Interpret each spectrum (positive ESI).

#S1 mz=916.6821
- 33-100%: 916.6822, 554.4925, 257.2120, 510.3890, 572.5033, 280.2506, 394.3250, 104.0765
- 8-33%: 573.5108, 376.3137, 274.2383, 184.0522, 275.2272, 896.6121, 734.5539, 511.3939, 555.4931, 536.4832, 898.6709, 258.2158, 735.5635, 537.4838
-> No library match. No formula scored well. Losses from the precursor: H2O to 898.6709. It comes off at 8.7 min.

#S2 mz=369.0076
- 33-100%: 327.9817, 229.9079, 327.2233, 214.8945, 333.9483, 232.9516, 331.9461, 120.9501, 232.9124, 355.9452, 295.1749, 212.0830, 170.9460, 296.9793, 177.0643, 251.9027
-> Likely inorganic or metal-containing ion. Confidence 0.65. It comes off at 2.3 min.

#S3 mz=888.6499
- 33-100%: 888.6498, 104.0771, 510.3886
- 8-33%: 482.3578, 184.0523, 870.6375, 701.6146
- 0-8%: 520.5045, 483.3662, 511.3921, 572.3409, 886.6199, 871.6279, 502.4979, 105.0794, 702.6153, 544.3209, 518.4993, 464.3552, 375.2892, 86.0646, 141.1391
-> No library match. No formula scored well. Losses from the precursor: H2O to 870.6375. Low-mass fragments fit 141.1391 C8H17N2+. It comes off at 8.3 min.

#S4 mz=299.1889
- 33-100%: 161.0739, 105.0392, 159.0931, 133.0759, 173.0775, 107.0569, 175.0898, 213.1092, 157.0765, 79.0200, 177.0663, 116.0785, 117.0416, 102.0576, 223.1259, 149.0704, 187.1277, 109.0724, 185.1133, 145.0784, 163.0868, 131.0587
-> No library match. No formula scored well. Low-mass fragments fit 157.0765 C10H9N2+. It comes off at 8.1 min.

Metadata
Species: Sarcophyton glaucum
MS platform: maXis
Method: C18 reverse phase, ESI positive, maXis
Genotype: clade F
Extract: dichloromethane-methanol (1:1)
Latitude and longitude as deposited: 7.31 N, 134.52 E
Material: soft coral tissue, dried
Study: Sarcophyton coral samples from Palau
Accession: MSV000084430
